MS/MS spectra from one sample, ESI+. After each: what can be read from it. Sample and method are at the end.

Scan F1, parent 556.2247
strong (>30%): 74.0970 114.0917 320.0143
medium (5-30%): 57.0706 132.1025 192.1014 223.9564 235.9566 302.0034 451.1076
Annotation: Low-mass fragments fit 132.1025 C6H14NO2+, 114.0917 C6H12NO+, 74.0970 C4H12N+, 57.0706 C4H9+. RT = 339 s

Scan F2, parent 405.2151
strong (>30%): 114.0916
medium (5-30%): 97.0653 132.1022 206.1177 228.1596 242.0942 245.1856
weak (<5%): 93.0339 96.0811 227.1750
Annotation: Low-mass fragments fit 132.1022 C6H14NO2+, 114.0916 C6H12NO+, 97.0653 C6H9O+. RT = 320 s

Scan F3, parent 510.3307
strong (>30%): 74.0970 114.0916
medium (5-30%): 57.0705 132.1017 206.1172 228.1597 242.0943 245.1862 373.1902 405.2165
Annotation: Low-mass fragments fit 114.0916 C6H12NO+, 74.0970 C4H12N+, 57.0705 C4H9+. RT = 320 s

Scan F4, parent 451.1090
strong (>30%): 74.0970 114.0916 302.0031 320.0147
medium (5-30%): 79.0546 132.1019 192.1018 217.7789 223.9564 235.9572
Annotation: Low-mass fragments fit 132.1019 C6H14NO2+, 114.0916 C6H12NO+, 79.0546 C6H7+, 74.0970 C4H12N+. RT = 340 s

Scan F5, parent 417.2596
strong (>30%): 74.0972 [C4H12N+] 114.0917 [C6H12NO+]
medium (5-30%): 69.0703 [C5H9+] 75.1004 119.0856 [C9H11+] 209.0960 [C15H13O+] 240.1227 265.1218 279.1382 303.3307
Annotation: Likely formula C20H36N2O7 ([M+H]+, ion C20H37N2O7+). Likely class: Fatty Acyls. A better scan would help confirm this. RT = 314 s

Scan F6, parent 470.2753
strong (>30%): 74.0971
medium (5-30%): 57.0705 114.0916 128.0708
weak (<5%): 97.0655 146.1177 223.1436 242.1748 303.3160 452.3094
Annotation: Candidate ion formulas, none certain: C24H40NO8+ 0.76. Low-mass fragments fit 128.0708 C6H10NO2+, 114.0916 C6H12NO+, 74.0971 C4H12N+, 57.0705 C4H9+. RT = 354 s

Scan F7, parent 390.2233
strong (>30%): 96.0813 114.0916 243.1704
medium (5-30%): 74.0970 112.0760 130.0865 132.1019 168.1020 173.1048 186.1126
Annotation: Low-mass fragments fit 132.1019 C6H14NO2+, 130.0865 C6H12NO2+, 114.0916 C6H12NO+, 112.0760 C6H10NO+, 96.0813 C6H10N+, 74.0970 C4H12N+. RT = 321 s

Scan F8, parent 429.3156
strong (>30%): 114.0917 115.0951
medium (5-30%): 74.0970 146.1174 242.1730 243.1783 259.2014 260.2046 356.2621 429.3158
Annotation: Low-mass fragments fit 114.0917 C6H12NO+, 74.0970 C4H12N+. RT = 311 s

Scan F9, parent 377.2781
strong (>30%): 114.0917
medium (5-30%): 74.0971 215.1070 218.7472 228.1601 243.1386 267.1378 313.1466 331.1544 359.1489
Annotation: Low-mass fragments fit 114.0917 C6H12NO+, 74.0971 C4H12N+. RT = 310 s

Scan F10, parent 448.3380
strong (>30%): 74.0971 [C4H12N+] 96.0812 [C6H10N+] 198.1128 [C10H16NO3+] 343.2225
medium (5-30%): 57.0706 [C4H9+] 114.0916 [C6H12NO+] 129.0914 [C7H13O2+] 146.1177 [C7H16NO2+] 311.1978 448.3356 [C22H46N3O6+ (precursor)]
Annotation: Likely formula C11H21NO3 ([2M+NH4]+, ion C22H46N3O6+). This ion alone may not settle the call. RT = 320 s

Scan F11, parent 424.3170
strong (>30%): 114.0916 [C6H12NO+] 228.1595 [C12H22NO3+]
medium (5-30%): 74.0970 [C4H12N+] 96.0812 [C6H10N+] 341.2431
weak (<5%): 69.0705 113.1076 197.1653 209.1655 227.1758 [C12H23N2O2+]
Annotation: Tentative composition C23H42N3O4+. This ion alone may not settle the call. RT = 335 s

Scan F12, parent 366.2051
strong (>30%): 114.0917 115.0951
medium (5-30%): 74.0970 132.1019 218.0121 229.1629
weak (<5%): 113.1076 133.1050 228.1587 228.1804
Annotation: Low-mass fragments fit 132.1019 C6H14NO2+, 114.0917 C6H12NO+, 74.0970 C4H12N+. RT = 312 s

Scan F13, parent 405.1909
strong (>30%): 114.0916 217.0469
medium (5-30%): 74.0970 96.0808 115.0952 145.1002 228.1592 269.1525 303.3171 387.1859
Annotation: The ion is C22H29O7+. A better scan would help confirm this. Some main peaks are unassigned, so the spectrum may be mixed. RT = 357 s

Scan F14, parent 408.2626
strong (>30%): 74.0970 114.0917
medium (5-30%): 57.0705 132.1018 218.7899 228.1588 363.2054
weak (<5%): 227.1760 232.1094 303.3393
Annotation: Low-mass fragments fit 114.0917 C6H12NO+, 74.0970 C4H12N+, 57.0705 C4H9+. RT = 312 s

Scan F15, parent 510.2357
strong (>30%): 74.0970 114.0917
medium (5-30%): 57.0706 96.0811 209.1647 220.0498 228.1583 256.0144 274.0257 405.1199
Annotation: Low-mass fragments fit 114.0917 C6H12NO+, 96.0811 C6H10N+, 74.0970 C4H12N+, 57.0706 C4H9+. RT = 322 s

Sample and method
Source given for the study: environmental samples
Mass spectrometer: Q Exactive HF
Study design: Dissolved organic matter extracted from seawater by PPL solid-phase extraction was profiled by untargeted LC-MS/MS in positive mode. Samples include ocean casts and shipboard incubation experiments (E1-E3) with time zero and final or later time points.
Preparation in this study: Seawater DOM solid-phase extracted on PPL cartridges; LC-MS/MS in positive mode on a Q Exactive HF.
Material: seawater dissolved organic matter
Setting: incubation experiment E3
Method: LC-MS/MS positive mode, Q Exactive HF
Extract: PPL solid-phase extraction
Project: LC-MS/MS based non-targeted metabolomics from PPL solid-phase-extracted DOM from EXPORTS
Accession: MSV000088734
